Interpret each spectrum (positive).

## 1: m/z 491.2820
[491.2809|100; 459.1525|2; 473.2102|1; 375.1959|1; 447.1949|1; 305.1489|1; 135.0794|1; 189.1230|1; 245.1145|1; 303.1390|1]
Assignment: The ion is C22H44NaO10+. This ion alone may not settle the call. Retention 413 s.

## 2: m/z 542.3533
[199.1320|100 [C11H19O3+]; 215.1273|41 [C11H19O4+]; 133.0851|23 [C6H13O3+]; 155.1068|17 [C9H15O2+]; 89.0595|14 [C4H9O2+]; 229.1430|11 [C12H21O4+]; 137.0963|10 [C9H13O+]; 123.0807|9 [C8H11O+]; 243.9935|6; 332.9820|6]
Assignment: Ion formula probably C25H52NO11+. This scan alone may not settle the call. Retention 389 s.

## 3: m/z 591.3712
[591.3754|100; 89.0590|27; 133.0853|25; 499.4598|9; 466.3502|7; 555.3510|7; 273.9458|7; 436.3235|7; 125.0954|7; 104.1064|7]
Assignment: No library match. No formula scored well. Low-mass fragments fit 133.0853 C6H13O3+, 125.0954 C8H13O+, 104.1064 C5H14NO+, 89.0590 C4H9O2+. Retention 548 s.

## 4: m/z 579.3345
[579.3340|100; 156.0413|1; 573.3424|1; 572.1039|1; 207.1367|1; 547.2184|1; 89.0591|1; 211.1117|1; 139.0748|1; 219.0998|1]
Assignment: The ion is C26H52NaO12+. This ion alone may not settle the call. Retention 422 s.

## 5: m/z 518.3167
[87.0434|100 [C4H7O2+]; 133.0851|42 [C6H13O3+]; 131.0333|31 [C5H7O4+]; 89.0590|27 [C4H9O2+]; 500.1962|16; 349.1801|12; 330.2023|8; 131.0689|7 [C6H11O3+]; 415.4163|6; 280.1492|6]
Assignment: Ion formula probably C22H48NO12+. Retention 270 s.

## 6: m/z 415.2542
[89.0592|100 [C4H9O2+]; 133.0854|76 [C6H13O3+]; 177.1118|11 [C8H17O4+]; 109.0278|9 [C6H5O2+]; 107.0697|7 [C4H11O3+]; 397.2002|7; 87.0436|6 [C4H7O2+]; 309.1486|5; 371.1818|5; 355.1521|5]
Assignment: [M+H]+ of C18H38O10; probably Nonaethylene glycol, OCCOCCOCCOCCOCCOCCOCCOCCOCCO or a near isomer. Retention 405 s.
Possible structures for C18H38O10 [M+H]+ (probability): 0.44 Nonaethylene glycol, OCCOCCOCCOCCOCCOCCOCCOCCOCCO; 0.56 none of these

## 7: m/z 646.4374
[171.1374|100 [C10H19O2+ (piece *CCOC(=O)CCCCCCC)]; 518.3657|11 [C27H52NO8+]; 89.0592|10 [C4H9O2+ (piece *CCOCCO)]; 133.0855|10 [C6H13O3+ (piece *CCOCCOCCO)]]
Assignment: Likely CCCCCCCC(=O)OCCOCCOCCOCCOCCOCCOCCOCCOCCOCCOCCO (C30H60O13, [M+NH4]+). Likely class: Fatty Acyls. Retention 499 s.
Possible structures for C30H60O13 [M+NH4]+ (probability): 0.72 CCCCCCCC(=O)OCCOCCOCCOCCOCCOCCOCCOCCOCCOCCOCCO; 0.07 CCCCC(CC)C(=O)OCCOCCOCCOCCOCCOCCOCCOCCOCCOCCOCCO; 0.21 none of these

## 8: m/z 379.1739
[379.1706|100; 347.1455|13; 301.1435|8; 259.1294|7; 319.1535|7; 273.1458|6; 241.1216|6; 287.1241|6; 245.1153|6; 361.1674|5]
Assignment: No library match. No formula scored well. Losses from the precursor: CH4O to 347.1455. Retention 447 s.

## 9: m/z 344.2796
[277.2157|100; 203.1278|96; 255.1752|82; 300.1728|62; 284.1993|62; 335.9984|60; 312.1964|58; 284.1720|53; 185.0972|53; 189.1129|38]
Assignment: Ion formula probably C19H38NO4+. Retention 572 s.

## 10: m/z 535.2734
[535.2711|100 [precursor]; 517.2037|1; 151.0747|1 [C9H11O2+]; 491.1782|1; 89.0588|1 [C4H9O2+]; 503.1868|1; 167.0690|1 [C9H11O3+]; 223.0951|1 [C12H15O4+]; 123.0796|1 [C8H11O+]; 489.2169|1]
Assignment: Ion formula probably C23H44NaO12+. This ion alone may not settle the call. Retention 330 s.

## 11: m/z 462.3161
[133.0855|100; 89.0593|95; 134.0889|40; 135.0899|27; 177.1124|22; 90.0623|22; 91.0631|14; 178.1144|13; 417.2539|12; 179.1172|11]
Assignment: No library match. No formula scored well. Low-mass fragments fit 133.0855 C6H13O3+, 89.0593 C4H9O2+. Retention 208 s.

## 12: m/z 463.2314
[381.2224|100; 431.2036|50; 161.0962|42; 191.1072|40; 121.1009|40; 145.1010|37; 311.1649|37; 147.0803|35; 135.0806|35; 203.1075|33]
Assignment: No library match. No formula scored well. Losses from the precursor: CH4O to 431.2036. Low-mass fragments fit 145.1010 C11H13+, 121.1009 C9H13+. Retention 506 s.

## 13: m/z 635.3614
[89.0592|100 [C4H9O2+]; 133.0856|73 [C6H13O3+]; 543.8620|17; 84.8817|13; 147.0795|12 [C10H11O+]; 71.1043|12; 473.4496|12; 493.0875|11; 489.2739|11; 247.1330|10]
Assignment: Ion C29H56NaO13+, likely [M+Na]+ of C29H56O13; structure open. This ion alone may not settle the call. Retention 422 s.

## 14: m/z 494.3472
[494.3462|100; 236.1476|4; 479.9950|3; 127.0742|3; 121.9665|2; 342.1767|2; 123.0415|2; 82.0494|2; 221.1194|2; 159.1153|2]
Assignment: Ion formula probably C28H48NO6+. Retention 504 s.

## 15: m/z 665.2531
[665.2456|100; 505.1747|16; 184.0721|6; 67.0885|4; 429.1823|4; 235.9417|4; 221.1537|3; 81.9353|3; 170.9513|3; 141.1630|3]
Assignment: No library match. No formula scored well. Low-mass fragments fit 141.1630 C10H21+. Retention 483 s.

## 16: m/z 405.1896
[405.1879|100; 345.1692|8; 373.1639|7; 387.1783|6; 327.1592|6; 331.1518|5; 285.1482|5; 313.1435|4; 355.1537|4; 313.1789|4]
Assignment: Ion C22H29O7+, likely [M+H]+ of C22H28O7; structure open. Retention 454 s.

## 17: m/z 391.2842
[149.0226|100 [C8H5O3+]; 89.0598|20; 384.0007|15; 337.8153|10; 249.8331|10; 173.0964|9 [C12H13O+]; 129.1453|9; 221.8856|9; 286.1439|9; 95.0348|9]
Assignment: Ion C24H39O4+, likely [M+H]+ of C24H38O4; structure open. Retention 675 s.
Possible structures for C24H38O4 [M+H]+ (probability): 0.06 Dioctyl Phthalate, CCCCCCCCOC(=O)c1ccccc1C(=O)OCCCCCCCC; 0.05 Diisooctyl phthalate, CC(C)CCCCCOC(=O)c1ccccc1C(=O)OCCCCCC(C)C; 0.05 Di-n-2-propylpentylphthalate, CCCC(CCC)COC(=O)c1ccccc1C(=O)OCC(CCC)CCC; 0.03 2-O-octan-3-yl 1-O-octyl benzene-1,2-dicarboxylate, CCCCCCCCOC(=O)c1ccccc1C(=O)OC(CC)CCCCC; 0.81 none of these

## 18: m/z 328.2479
[158.1170|100 [C8H16NO2+]; 176.1274|61 [C8H18NO3+]; 328.2499|46 [precursor]; 140.1063|38 [C8H14NO+]; 141.0904|28 [C8H13O2+]; 310.2368|12 [C18H32NO3+]; 311.2182|10]
Assignment: [M+H]+ of C18H33NO4; probably CC(C)CC1NC(=O)CCCCCCCC(C)OC(=O)CC1O or a near isomer. Retention 400 s.
Possible structures for C18H33NO4 [M+H]+ (probability): 0.31 CC(C)CC1NC(=O)CCCCCCCC(C)OC(=O)CC1O; 0.69 none of these

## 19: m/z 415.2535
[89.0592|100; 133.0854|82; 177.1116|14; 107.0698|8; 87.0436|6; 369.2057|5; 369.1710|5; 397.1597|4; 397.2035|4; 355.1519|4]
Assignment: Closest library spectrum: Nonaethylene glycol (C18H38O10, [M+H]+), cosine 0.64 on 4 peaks; too weak to name it. Formula candidates: C18H39O10+ 0.67. The first would be C18H38O10 as [M+H]+. Under C18H39O10+: main product ions: 177.1116 C8H17O4+, 133.0854 C6H13O3+, 107.0698 C4H11O3+, 89.0592 C4H9O2+, 87.0436 C4H7O2+. Retention 380 s.

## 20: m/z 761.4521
[215.1268|100 [C11H19O4+]; 133.0851|40 [C6H13O3+]; 89.0592|39 [C4H9O2+]; 393.2100|29 [C18H33O9+]; 349.1806|21; 437.2336|20; 259.1530|14 [C13H23O5+]; 303.1801|13; 305.1546|11; 481.2560|7]
Assignment: Ion formula probably C35H69O17+. Retention 379 s.
Possible structures for C35H68O17 [M+H]+ (probability): 0.14 C#CCOCCOCCOCCOCCOCCOCCOCCOCCOCCOCCOCCOCCOCCOCCOCCOCCO; 0.03 CC=C(C)C(=O)OCCOCCOCCOCCOCCOCCOCCOCCOCCOCCOCCOCCOCCOCCOCCO; 0.83 none of these

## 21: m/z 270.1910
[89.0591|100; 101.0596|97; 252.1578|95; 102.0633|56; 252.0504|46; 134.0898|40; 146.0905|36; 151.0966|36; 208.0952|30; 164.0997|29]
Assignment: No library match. No formula scored well. Retention 40 s.

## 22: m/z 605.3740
[89.0591|100 [C4H9O2+]; 133.0853|95 [C6H13O3+]; 101.0591|53 [C5H9O2+]; 145.0853|32 [C7H13O3+]; 99.0435|15 [C5H7O2+]; 177.1114|12 [C8H17O4+]; 163.0958|12 [C7H15O4+]; 87.0435|11 [C4H7O2+]; 107.0696|9 [C4H11O3+ (piece *OCCOCCO)]; 103.0748|9 [C5H11O2+ (piece *CCOCCOC)]]
Assignment: Likely COCCOCCOCCOCCOCCOCCOCCOCCOCCOCCOCCOCCOCCO (C27H56O14, [M+H]+). Likely class: Organooxygen compounds. Retention 263 s.
Possible structures for C27H56O14 [M+H]+ (probability): 0.71 COCCOCCOCCOCCOCCOCCOCCOCCOCCOCCOCCOCCOCCO; 0.29 none of these

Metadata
Source given for the study: environmental samples
MS platform: LTQ Orbitrap Elite
Material: seawater or river water
Latitude and longitude as deposited: 32.58 N, 117.14 W
Extract: PPL solid-phase extraction
Site: Imperial Beach
Method: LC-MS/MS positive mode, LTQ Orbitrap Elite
Setting: pier ocean water
Project: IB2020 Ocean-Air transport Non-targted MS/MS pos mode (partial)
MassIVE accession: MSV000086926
